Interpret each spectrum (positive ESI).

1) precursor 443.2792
strong (>30%): 177.0545 [C10H9O3+]
medium (5-30%): 70.0654 72.0812 145.0281 [C9H5O2+] 166.1046 267.1694 279.2099 [C21H27+] 443.2831 [C27H39O5+ precursor]
What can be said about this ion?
Best ion formula, uncertain: C27H39O5+. Eluted at 3.6 min.

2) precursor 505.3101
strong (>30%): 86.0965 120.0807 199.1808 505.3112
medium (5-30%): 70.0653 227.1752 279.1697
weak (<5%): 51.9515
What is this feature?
Tentative formulas, best first: C28H45N2O4S+ (score 0.26, explains 94%). By mass alone: 120.0807 C8H10N+, 86.0965 C5H12N+, 70.0653 C4H8N+. Possible markers: 120.0807 (phenylalanine immonium), 86.0965 (leucine or isoleucine immonium). Eluted at 3.8 min.

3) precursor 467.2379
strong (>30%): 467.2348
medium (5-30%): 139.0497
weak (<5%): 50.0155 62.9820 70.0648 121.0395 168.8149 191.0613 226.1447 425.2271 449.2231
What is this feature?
Tentative formulas, best first: C23H35N2O8+ (score 0.33, explains 73%). Losses from the precursor: C2H2O to 425.2271. By mass alone: 139.0497 C6H7N2O2+, 70.0648 C4H8N+. Possible markers: 70.0648 (proline immonium). Eluted at 4.0 min.

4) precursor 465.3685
strong (>30%): 394.3105 [C27H40NO+] 465.3680 [C27H49N2O4+ precursor]
medium (5-30%): 112.0757 [C6H10NO+] 114.0916 [C6H12NO+] 319.2412 [C24H31+] 411.3380 [C27H43N2O+] 412.3213 [C27H42NO2+] 429.3474 [C27H45N2O2+] 430.3342 447.3582 [C27H47N2O3+] 448.3452
weak (<5%): 99.8937 149.0966 [C10H13O+] 199.9632
Annotation?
Likely 1,3-diaminopropane-CA, CC(CCC(=O)NCCCN)C1CCC2C3C(O)CC4CC(O)CCC4(C)C3CC(O)C12C or a close isomer (C27H48N2O4, [M+H]+). Class: Steroids and steroid derivatives. Eluted at 4.1 min.
Ranked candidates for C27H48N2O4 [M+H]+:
  1,3-diaminopropane-CA, CC(CCC(=O)NCCCN)C1CCC2C3C(O)CC4CC(O)CCC4(C)C3CC(O)C12C: 0.35
  CC(CCC(=O)NCCCN)C1CCC2C3C(O)C(O)C4CC(O)CCC4(C)C3CCC12C (in silico): 0.03
  none of these: 0.62

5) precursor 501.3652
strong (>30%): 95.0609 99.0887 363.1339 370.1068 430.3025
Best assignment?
Ion formula C28H50N2NaO4+; adduct and structure open. This ion alone may not settle the call. Eluted at 4.1 min.

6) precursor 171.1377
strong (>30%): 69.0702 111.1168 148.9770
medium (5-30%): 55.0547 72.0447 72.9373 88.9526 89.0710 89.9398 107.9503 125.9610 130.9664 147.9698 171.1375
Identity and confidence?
Ion formula C10H19O2+; adduct and structure open. Eluted at 5.0 min.

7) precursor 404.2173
strong (>30%): 221.0925 [C11H13N2O3+] 334.1401 [C16H20N3O5+] 404.2186 [C21H30N3O5+ precursor]
medium (5-30%): 59.9119 71.9394 102.0078 114.0915 [C6H12NO+] 140.1462 171.9614 179.1956 203.0818 [C11H11N2O2+] 382.9817
Best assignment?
Likely formula C21H29N3O5 ([M+H]+, ion C21H30N3O5+). Eluted at 5.2 min.

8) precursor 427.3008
strong (>30%): 115.0367 [C3H8NaO3+] 427.3022 [C22H44NaO6+ precursor]
medium (5-30%): 81.0696 [C6H9+] 93.0699 [C7H9+] 109.1015 [C8H13+] 149.0964 [C10H13O+] 151.0756 [C9H11O2+] 154.0860 409.3170
What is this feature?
Best ion formula, uncertain: C22H44NaO6+. A better scan would help confirm this. Eluted at 6.3 min.

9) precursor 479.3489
strong (>30%): 461.3385 [C30H46NaO2+] 479.3493 [C30H48NaO3+ precursor]
medium (5-30%): 62.9239 180.1934 227.8587 320.7554
Which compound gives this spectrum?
Best ion formula, uncertain: C30H48NaO3+. Eluted at 8.4 min.

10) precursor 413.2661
strong (>30%): 413.2656 [C24H38NaO4+ precursor]
medium (5-30%): 189.0162 [C8H6NaO4+] 301.1402 [C16H22NaO4+] 313.0523
weak (<5%): 61.0877 84.8908 155.1909
What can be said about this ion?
[M+Na]+ of C24H38O4; a weak lead is Dioctyl Phthalate, CCCCCCCCOC(=O)c1ccccc1C(=O)OCCCCCCCC or something close to it. Class: Benzene and substituted derivatives. Eluted at 9.0 min.
Ranked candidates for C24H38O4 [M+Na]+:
  Dioctyl Phthalate, CCCCCCCCOC(=O)c1ccccc1C(=O)OCCCCCCCC: 0.56
  Diisooctyl phthalate, CC(C)CCCCCOC(=O)c1ccccc1C(=O)OCCCCCC(C)C: 0.11
  CCCCCCC(C)OC(=O)c1ccccc1C(=O)OC(C)CCCCCC: 0.04
  none of these: 0.29

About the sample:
Organism: Rattus norvegicus
Acquired on: Q Exactive
Extract: 50% MeOH
Material: cecum
Setting: site NY
Method: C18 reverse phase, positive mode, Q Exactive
Dataset: CMI - SEED - Cecum Metabolomics
Tags: rat, cecum, SEED, CMI
